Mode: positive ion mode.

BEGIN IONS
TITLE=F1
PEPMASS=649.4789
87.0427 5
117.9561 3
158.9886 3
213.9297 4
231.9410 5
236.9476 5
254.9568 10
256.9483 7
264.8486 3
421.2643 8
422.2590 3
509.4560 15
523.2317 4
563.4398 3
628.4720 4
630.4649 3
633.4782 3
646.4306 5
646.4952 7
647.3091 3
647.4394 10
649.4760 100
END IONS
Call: Ion formula C35H66N2NaO7+; adduct and structure open. This ion alone may not settle the call. Elutes at 748 s.

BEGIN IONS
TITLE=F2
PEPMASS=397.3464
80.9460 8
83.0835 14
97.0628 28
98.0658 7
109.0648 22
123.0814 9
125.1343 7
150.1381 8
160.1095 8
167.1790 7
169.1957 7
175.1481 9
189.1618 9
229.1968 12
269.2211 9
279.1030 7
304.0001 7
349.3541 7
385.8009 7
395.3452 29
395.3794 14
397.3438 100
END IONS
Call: Best ion formula, uncertain: C28H45O+. A better scan would help confirm this. Elutes at 748 s.

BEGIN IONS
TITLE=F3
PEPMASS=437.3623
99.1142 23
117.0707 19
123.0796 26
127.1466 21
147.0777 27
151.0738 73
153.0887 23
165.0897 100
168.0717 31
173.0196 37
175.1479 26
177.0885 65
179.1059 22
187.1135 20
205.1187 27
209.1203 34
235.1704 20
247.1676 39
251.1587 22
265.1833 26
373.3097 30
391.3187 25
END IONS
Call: Best ion formula, uncertain: C27H49O4+. Some main peaks are unassigned, so the spectrum may be mixed. Elutes at 751 s.

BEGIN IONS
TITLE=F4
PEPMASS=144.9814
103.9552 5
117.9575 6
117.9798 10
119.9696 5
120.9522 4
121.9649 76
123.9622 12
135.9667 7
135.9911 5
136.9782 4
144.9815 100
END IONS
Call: Reads as inorganic or metal-containing ion. A better scan would help confirm this. (p = 0.74). Elutes at 756 s.

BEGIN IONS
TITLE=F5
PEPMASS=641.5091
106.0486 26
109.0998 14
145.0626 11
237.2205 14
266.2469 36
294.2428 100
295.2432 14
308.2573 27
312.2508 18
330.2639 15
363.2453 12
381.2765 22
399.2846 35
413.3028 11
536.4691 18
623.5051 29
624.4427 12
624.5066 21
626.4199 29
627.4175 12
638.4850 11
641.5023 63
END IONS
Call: C36H69N2O7+; most likely C36H68N2O7 as [M+H]+. No structure assigned. Likely class: Carboxylic acids and derivatives. (p = 0.90). Elutes at 756 s.
Chance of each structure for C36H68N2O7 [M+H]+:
- NAGlySer 15:0/16:0, CCCCCCCCCCCCCCC(=O)OC(CCCCCCCC)CCCCCCC(=O)NCC(=O)NC(CO)C(=O)O 0.11
- CC(C)CCCCCCCCCCCC(=O)OC(CCCCCCCCCCC(C)C)CC(=O)NCC(=O)NC(CO)C(=O)O 0.10
- not listed 0.79
Peak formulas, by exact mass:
- m/z 106.0486 C3H8NO3+
- m/z 109.0998 C8H13+
- m/z 237.2205 C16H29O+
- m/z 266.2469 C17H32NO+
- m/z 294.2428 C18H32NO2+
- m/z 308.2573 C19H34NO2+
- m/z 312.2508 C18H34NO3+
- m/z 330.2639 C18H36NO4+
- m/z 363.2453 C17H35N2O6+
- m/z 399.2846 C21H39N2O5+
- m/z 624.5066 C36H68N2O6+•
- m/z 641.5023 C36H69N2O7+ (precursor)

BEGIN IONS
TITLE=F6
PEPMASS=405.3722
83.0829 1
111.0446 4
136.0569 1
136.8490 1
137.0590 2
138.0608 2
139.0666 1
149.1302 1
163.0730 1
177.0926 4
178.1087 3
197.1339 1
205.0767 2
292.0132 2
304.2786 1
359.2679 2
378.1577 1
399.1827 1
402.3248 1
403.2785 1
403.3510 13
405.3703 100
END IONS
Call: Best ion formula, uncertain: C27H49O2+. A better scan would help confirm this. Elutes at 757 s.

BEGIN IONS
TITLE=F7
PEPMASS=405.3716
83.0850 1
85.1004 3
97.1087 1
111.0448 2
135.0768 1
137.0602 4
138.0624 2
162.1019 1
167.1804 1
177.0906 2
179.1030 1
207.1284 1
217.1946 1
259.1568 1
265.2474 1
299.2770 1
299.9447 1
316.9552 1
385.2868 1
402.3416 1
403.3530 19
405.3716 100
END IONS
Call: Best ion formula, uncertain: C27H49O2+. Elutes at 757 s.

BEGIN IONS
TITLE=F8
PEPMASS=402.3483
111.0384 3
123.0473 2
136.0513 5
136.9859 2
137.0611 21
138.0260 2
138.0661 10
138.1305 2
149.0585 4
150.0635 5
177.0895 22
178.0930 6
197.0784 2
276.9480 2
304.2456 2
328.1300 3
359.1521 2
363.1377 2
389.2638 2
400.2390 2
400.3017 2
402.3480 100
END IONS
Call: No formula scored well. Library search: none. Elutes at 757 s.

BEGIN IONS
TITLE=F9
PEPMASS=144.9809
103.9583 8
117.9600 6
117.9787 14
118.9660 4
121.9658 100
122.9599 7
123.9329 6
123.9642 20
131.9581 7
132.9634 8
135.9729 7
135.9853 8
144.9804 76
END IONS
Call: Reads as inorganic or metal-containing ion. (p = 0.80). Elutes at 758 s.

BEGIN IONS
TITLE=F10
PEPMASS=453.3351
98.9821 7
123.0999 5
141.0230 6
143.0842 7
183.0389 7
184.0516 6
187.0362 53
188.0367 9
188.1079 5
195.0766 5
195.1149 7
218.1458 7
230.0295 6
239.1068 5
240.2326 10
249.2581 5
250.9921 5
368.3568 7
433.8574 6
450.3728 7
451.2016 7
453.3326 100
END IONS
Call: Best ion formula, uncertain: C30H45O3+. Elutes at 758 s.

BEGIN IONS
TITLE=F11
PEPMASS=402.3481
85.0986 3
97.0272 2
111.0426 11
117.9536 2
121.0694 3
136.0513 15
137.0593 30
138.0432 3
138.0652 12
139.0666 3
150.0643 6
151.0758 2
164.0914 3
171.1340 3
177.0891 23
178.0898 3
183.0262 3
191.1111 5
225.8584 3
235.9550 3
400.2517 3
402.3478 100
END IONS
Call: Candidate ion formulas, none certain: C23H49NO2P+ (score 0.14, explains 47%). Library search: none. Elutes at 759 s.

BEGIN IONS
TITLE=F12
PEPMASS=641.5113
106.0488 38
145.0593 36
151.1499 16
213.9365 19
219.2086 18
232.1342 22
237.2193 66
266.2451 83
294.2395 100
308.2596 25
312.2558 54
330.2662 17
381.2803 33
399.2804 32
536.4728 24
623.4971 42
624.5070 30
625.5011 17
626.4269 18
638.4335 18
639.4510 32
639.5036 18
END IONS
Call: Ion formula C36H69N2O7+; adduct and structure open. A better scan would help confirm this. Elutes at 759 s.

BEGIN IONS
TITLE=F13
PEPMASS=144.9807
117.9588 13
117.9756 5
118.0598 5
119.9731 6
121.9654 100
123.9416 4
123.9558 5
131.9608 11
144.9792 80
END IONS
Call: Reads as inorganic or metal-containing ion. (p = 0.80). Elutes at 759 s.

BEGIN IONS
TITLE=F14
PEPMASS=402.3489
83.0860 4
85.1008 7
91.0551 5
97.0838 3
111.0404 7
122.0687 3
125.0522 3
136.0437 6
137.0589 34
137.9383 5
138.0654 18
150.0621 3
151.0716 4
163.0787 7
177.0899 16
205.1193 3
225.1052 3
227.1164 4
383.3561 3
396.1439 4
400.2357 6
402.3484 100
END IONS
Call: By mass alone: 138.0654 C6H8N3O+, 85.1008 C6H13+, 83.0860 C6H11+. No formula scored well. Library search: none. Elutes at 760 s.

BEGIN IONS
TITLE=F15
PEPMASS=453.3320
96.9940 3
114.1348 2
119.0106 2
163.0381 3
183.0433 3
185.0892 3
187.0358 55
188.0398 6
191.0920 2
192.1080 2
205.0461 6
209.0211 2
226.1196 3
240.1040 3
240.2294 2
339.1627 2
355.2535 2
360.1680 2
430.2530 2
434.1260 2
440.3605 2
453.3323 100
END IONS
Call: Best ion formula, uncertain: C30H45O3+. A better scan would help confirm this. Elutes at 760 s.

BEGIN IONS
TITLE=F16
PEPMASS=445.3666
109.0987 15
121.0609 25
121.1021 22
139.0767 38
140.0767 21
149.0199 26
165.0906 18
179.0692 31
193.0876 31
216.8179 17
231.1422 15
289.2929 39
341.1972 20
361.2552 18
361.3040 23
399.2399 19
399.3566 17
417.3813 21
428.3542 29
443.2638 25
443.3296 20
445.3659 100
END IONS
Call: Best ion formula, uncertain: C29H49O3+. Elutes at 760 s.

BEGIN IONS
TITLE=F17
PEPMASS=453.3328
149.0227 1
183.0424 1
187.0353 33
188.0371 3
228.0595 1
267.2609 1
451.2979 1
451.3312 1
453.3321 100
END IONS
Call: Best ion formula, uncertain: C30H45O3+. A better scan would help confirm this. Elutes at 761 s.

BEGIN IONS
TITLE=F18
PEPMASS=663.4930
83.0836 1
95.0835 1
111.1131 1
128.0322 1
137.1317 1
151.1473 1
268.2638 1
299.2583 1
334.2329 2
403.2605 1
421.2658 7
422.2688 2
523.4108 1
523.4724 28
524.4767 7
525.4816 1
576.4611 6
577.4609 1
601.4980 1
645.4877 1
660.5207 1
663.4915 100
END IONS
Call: [M+Na]+ of C36H68N2O7; a weak lead is CCCCCCCCCCCCCCCCCC(=O)OC(CCCCCC)CCCCCC(=O)NCC(=O)NC(CO)C(=O)O or something close to it. Likely class: Carboxylic acids and derivatives. This ion alone may not settle the call. (p = 0.52). Elutes at 762 s.
Peak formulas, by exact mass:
- m/z 299.2583 C18H35O3+
- m/z 334.2329 C18H33NNaO3+
- m/z 421.2658 C21H38N2NaO5+
- m/z 523.4724 C33H63O4+
- m/z 576.4611 C35H62NO5+
- m/z 663.4915 C36H68N2NaO7+ (precursor)

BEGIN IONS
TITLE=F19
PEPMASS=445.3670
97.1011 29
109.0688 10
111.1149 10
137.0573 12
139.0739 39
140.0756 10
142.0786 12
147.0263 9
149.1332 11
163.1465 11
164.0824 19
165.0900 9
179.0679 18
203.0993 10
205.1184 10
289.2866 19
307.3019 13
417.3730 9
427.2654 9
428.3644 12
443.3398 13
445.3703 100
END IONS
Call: Precursor loses CO to 417.3730. Candidate ion formulas, none certain: C29H49O3+ (score 0.86, explains 41%). Assuming C29H49O3+: assigned ions: 417.3730 C28H49O2+, 289.2866 C21H37+, 165.0900 C10H13O2+, 163.1465 C12H19+, 139.0739 C8H11O2+, 97.1011 C7H13+. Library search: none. Elutes at 762 s.

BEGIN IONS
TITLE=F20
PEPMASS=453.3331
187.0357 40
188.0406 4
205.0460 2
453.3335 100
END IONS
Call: Best ion formula, uncertain: C28H46NaO3+. (p = 0.58). Elutes at 763 s.
Chance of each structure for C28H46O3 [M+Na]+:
- Cc1c(O)cc2c(c1C=O)OC(C)(CCCC(C)CCCC(C)CCCC(C)C)CC2 0.11
- Cc1cc(O)c(C=O)c2c1OC(C)(CCCC(C)CCCC(C)CCCC(C)C)CC2 0.10
- CC(=O)c1c(O)ccc2c1OC(C)(CCCC(C)CCCC(C)CCCC(C)C)CC2 0.06
- CC(=O)c1cc2c(cc1O)OC(C)(CCCC(C)CCCC(C)CCCC(C)C)CC2 0.04
- not listed 0.69
Peak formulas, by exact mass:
- m/z 187.0357 C9H8NaO3+
- m/z 453.3335 C28H46NaO3+ (precursor)

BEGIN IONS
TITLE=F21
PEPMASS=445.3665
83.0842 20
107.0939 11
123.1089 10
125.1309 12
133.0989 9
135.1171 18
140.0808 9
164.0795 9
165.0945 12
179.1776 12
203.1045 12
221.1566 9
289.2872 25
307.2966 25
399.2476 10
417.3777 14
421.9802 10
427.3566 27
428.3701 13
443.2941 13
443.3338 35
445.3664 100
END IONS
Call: Best ion formula, uncertain: C29H49O3+. Elutes at 763 s.

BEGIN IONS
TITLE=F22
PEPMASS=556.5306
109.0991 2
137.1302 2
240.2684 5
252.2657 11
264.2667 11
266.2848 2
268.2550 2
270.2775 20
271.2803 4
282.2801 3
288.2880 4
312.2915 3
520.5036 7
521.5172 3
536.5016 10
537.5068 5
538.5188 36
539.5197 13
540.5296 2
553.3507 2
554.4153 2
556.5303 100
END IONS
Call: C34H70NO4+; most likely C34H69NO4 as [M+H]+. No structure assigned. Likely class: Sphingolipids. (p = 0.98). Elutes at 766 s.
Peak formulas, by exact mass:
- m/z 240.2684 C16H34N+
- m/z 264.2667 C18H34N+
- m/z 270.2775 C17H36NO+
- m/z 288.2880 C17H38NO2+
- m/z 520.5036 C34H66NO2+
- m/z 538.5188 C34H68NO3+
- m/z 556.5303 C34H70NO4+ (precursor)

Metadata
Organism: Mus musculus
Acquired on: maXis
Treatment: Streptococcus with saline
Material: feces
Project: CalTech murine model autism study
Tags: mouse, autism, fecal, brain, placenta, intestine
